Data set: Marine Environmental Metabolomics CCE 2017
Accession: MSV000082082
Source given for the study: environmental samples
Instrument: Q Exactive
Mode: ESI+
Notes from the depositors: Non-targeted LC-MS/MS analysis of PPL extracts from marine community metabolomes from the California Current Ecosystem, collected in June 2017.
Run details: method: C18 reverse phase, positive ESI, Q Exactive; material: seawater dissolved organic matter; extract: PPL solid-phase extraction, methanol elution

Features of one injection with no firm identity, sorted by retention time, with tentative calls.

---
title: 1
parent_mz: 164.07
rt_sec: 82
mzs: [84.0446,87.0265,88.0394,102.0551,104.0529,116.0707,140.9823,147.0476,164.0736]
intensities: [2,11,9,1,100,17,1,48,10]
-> Fragments with one fitting formula: 116.0707 C5H10NO2+, 88.0394 C3H6NO2+.

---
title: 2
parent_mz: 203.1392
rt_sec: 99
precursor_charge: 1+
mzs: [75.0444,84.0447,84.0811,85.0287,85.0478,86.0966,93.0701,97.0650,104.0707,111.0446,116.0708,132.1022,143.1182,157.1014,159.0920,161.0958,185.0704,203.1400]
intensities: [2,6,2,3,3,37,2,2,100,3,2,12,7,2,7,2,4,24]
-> Fragments with one fitting formula: 143.1182 C7H15N2O+, 132.1022 C6H14NO2+, 104.0707 C4H10NO2+, 86.0966 C5H12N+, 84.0447 C4H6NO+. Commonly read as 86.0966 (leucine or isoleucine immonium), though other structures fit.

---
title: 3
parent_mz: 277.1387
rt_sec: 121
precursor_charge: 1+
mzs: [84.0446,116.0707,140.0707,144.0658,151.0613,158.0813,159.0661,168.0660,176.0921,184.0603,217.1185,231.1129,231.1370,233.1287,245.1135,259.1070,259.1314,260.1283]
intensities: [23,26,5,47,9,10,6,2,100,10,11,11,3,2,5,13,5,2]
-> Fragments with one fitting formula: 158.0813 C7H12NO3+, 151.0613 C6H7N4O+, 144.0658 C6H10NO3+, 140.0707 C7H10NO2+, 116.0707 C5H10NO2+, 84.0446 C4H6NO+. Commonly read as 84.0446 (glutamate or glutamine fragment), though other structures fit.

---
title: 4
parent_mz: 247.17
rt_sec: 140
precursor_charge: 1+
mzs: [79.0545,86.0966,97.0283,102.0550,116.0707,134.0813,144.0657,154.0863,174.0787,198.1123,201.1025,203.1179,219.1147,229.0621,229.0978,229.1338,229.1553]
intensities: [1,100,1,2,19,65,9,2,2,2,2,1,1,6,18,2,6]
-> Fragments with one fitting formula: 86.0966 C5H12N+. Commonly read as 86.0966 (leucine or isoleucine immonium), though other structures fit.

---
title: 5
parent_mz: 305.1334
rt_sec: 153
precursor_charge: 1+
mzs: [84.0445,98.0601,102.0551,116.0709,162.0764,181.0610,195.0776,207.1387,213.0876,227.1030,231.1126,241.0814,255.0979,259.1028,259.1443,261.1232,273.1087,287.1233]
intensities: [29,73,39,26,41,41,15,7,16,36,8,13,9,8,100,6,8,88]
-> Fragments with one fitting formula: 162.0764 C6H12NO4+, 116.0709 C5H10NO2+, 102.0551 C4H8NO2+, 98.0601 C5H8NO+, 84.0445 C4H6NO+. Commonly read as 84.0445 (glutamate or glutamine fragment), though other structures fit.

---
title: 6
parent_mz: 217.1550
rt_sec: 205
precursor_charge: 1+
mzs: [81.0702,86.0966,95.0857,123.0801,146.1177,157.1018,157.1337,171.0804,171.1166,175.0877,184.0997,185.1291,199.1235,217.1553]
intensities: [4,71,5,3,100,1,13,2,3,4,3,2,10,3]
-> Fragments with one fitting formula: 157.1337 C8H17N2O+, 146.1177 C7H16NO2+, 86.0966 C5H12N+. Commonly read as 86.0966 (leucine or isoleucine immonium), though other structures fit.

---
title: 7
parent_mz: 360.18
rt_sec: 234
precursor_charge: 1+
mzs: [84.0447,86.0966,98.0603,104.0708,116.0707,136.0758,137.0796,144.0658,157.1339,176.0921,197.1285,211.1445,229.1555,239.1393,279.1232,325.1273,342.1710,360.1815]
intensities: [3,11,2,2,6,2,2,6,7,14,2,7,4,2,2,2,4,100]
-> Fragments with one fitting formula: 157.1339 C8H17N2O+, 144.0658 C6H10NO3+, 136.0758 C8H10NO+, 116.0707 C5H10NO2+, 104.0708 C4H10NO2+, 98.0603 C5H8NO+, 86.0966 C5H12N+, 84.0447 C4H6NO+. Commonly read as 136.0758 (tyrosine immonium), 86.0966 (leucine or isoleucine immonium), 84.0447 (glutamate or glutamine fragment), though other structures fit.

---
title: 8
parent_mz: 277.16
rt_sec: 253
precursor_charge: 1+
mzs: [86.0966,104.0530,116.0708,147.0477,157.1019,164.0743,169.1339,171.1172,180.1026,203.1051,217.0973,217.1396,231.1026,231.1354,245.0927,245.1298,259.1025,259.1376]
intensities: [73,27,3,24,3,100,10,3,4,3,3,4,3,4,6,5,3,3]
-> Fragments with one fitting formula: 169.1339 C9H17N2O+, 86.0966 C5H12N+. Commonly read as 86.0966 (leucine or isoleucine immonium), though other structures fit.
